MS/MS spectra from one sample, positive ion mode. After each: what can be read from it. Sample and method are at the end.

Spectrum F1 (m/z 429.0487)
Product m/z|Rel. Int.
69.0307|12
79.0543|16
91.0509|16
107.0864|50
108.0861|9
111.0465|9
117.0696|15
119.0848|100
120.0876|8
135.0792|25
Low-mass fragments fit 117.0696 C9H9+, 107.0864 C8H11+, 79.0543 C6H7+. Observed at 1.7 min.

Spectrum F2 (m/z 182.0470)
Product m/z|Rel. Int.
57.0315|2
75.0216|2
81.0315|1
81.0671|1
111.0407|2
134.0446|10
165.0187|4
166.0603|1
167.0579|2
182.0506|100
Tentatively 6-Methylthioguanine, CSc1nc(N)nc2[nH]cnc12 (C6H7N5S, [M+H]+). This scan alone may not settle the call. Observed at 1.8 min.
Candidates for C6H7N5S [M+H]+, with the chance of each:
- 6-Methylthioguanine, CSc1nc(N)nc2[nH]cnc12 (0.67)
- 2-methylsulfanyl-7H-purin-6-amine, CSc1nc(N)c2[nH]cnc2n1 (0.09)
- other (0.24)
Peak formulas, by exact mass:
- 134.0446 C5H4N5+ (CH4S lost)
- 182.0506 C6H8N5S+ precursor

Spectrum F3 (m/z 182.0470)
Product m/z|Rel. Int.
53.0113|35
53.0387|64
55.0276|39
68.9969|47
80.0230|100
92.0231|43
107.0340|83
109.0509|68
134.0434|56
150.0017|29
C6H8N5S+; most likely C6H7N5S as [M+H]+. No structure assigned. This scan alone may not settle the call. Observed at 1.8 min.
Candidates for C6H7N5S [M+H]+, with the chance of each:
- 6-Methylthioguanine, CSc1nc(N)nc2[nH]cnc12 (0.13)
- 2-methylsulfanyl-7H-purin-6-amine, CSc1nc(N)c2[nH]cnc2n1 (0.10)
- other (0.77)
Peak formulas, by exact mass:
- 55.0276 C2H3N2+ (C4H5N3S lost)
- 80.0230 C3H2N3+ (C3H6N2S lost)
- 92.0231 C4H2N3+ (C2H6N2S lost)
- 107.0340 C4H3N4+ (C2H5NS lost)
- 109.0509 C4H5N4+ (C2H3NS lost)

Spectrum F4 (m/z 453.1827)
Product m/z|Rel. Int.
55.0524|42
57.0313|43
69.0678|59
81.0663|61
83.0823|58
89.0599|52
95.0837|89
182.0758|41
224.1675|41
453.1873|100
Low-mass fragments fit 89.0599 C4H9O2+. Possible markers: 89.0599 (polyethylene glycol unit). Observed at 1.8 min.

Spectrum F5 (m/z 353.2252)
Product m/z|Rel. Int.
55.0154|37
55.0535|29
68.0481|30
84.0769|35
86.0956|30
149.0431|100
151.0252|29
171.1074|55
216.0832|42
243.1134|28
Low-mass fragments fit 86.0956 C5H12N+, 55.0535 C4H7+. Possible markers: 86.0956 (leucine or isoleucine immonium). Observed at 1.8 min.

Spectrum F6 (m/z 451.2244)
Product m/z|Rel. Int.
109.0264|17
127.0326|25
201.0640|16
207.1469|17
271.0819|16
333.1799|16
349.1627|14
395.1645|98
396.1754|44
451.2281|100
C22H36NaO8+; most likely C22H36O8 as [M+Na]+. No structure assigned. This ion alone may not settle the call. Observed at 1.8 min.
Peak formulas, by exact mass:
- 271.0819 C12H15O7+ (C10H21NaO lost)
- 395.1645 C18H28NaO8+ (C4H8 lost)
- 451.2281 C22H36NaO8+ precursor

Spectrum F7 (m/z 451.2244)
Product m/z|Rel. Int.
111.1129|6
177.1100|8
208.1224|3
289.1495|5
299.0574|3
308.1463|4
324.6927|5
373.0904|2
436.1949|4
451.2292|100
Ion formula probably C22H36NaO8+. This ion alone may not settle the call. Observed at 1.9 min.

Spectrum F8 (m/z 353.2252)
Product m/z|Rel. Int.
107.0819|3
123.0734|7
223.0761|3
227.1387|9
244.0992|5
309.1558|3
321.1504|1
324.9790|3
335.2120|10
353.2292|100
Ion formula probably C18H34NaO5+. This scan alone may not settle the call. Observed at 1.9 min.

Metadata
Species: Antarctic bacteria
MS platform: Agilent QTOF
Medium: M1
Treatment: sodium nitroprusside (SNP)
Project: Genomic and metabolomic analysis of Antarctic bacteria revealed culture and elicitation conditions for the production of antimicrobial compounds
Keywords: Metabolome, Antarctic, Bacteria
